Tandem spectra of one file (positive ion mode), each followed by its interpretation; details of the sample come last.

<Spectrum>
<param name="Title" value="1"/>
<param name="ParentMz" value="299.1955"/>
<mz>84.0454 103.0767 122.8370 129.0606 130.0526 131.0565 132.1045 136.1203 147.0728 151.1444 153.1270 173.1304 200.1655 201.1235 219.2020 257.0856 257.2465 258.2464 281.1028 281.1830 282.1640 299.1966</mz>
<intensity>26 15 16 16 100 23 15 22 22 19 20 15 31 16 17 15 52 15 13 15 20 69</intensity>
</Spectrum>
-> Losses from the precursor: H2O to 281.1830. Likely formula C15H26N2O4 ([M+H]+, ion C15H27N2O4+). Retention time: 3.9 min.

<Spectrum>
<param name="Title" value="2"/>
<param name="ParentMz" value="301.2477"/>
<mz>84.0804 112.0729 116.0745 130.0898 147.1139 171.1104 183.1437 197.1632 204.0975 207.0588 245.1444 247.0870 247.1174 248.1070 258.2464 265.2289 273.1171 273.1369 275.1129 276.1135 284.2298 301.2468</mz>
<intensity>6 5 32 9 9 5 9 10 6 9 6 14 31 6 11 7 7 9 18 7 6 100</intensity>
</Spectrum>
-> Losses from the precursor: 2 H2O to 265.2289. Tentative composition C16H33N2O3+. This scan alone may not settle the call. Retention time: 3.9 min.

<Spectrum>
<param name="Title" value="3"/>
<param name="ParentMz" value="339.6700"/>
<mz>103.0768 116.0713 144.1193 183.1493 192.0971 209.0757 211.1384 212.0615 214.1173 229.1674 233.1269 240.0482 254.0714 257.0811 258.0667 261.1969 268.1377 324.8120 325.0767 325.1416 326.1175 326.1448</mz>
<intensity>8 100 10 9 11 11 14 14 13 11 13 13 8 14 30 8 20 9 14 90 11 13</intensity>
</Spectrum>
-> Small ions: 116.0713 C5H10NO2+, 103.0768 C5H11O2+. Retention time: 4.0 min.

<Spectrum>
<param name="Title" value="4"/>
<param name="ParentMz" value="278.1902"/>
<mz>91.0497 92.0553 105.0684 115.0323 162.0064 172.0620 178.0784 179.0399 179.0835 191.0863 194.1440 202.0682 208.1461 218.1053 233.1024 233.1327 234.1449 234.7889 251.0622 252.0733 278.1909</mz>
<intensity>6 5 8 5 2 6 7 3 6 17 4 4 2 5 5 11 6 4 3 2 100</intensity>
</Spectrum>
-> Losses from the precursor: C2H7N to 233.1327. The ion is C20H24N+. Retention time: 4.1 min.

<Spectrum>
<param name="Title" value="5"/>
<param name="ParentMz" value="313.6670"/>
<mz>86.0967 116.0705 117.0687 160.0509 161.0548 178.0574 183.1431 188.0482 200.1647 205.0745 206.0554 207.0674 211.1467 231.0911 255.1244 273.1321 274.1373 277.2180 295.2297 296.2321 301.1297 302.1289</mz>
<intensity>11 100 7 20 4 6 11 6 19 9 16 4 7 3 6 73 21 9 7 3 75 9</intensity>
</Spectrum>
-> Small ions: 86.0967 C5H12N+. Retention time: 4.2 min.

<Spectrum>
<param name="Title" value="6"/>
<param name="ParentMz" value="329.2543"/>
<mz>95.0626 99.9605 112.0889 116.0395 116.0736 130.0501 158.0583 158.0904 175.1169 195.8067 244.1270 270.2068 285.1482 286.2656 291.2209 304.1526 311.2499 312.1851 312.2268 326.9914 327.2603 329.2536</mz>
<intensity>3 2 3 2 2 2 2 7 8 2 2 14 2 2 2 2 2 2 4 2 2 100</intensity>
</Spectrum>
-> Losses from the precursor: NH3 to 312.2268. Likely formula C16H32N4O3 ([M+H]+, ion C16H33N4O3+). Retention time: 3.9 min.

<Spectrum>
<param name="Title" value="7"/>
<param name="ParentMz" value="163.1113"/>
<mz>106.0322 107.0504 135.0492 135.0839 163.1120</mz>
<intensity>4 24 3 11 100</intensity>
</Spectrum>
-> Likely formula C11H14O ([M+H]+, ion C11H15O+). Retention time: 4.2 min.
Structure candidates for C11H14O [M+H]+, most likely first: 1,1-dimethyl-2,3-dihydroinden-5-ol, CC1(C)CCc2cc(O)ccc21 (0.10) | 2-pentyl-7-oxabicyclo[4.1.0]hepta-1,3,5-triene, CCCCCc1cccc2c1O2 (0.04) | something else (0.86)

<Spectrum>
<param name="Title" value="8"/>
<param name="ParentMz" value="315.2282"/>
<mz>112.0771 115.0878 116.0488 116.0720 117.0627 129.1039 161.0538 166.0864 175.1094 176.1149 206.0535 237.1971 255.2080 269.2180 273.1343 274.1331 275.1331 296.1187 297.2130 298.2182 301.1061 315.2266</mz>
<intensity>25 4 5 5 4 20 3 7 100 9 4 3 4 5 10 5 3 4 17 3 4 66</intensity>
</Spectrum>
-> Likely formula C16H30N2O4 ([M+H]+, ion C16H31N2O4+). Class: Carboxylic acids and derivatives. This scan alone may not settle the call. Retention time: 4.1 min.
Structure candidates for C16H30N2O4 [M+H]+, most likely first: CCCCCCCCC(=O)NC(CCCNC(C)=O)C(=O)O (in silico) (0.06) | CCCCCCCCC(=O)NCCCC(NC(C)=O)C(=O)O (in silico) (0.04) | something else (0.90)

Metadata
Organism: Staphylococcus epidermidis
Mass spectrometer: maXis
Preparation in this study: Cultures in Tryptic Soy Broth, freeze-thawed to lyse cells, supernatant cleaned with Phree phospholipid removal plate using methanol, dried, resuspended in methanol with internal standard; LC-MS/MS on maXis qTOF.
Extract: methanol
Setting: healthy human skin isolate
Material: bacterial culture supernatant extract
Medium: Tryptic Soy Broth
Study: Staphylococcus healthy skin isolates
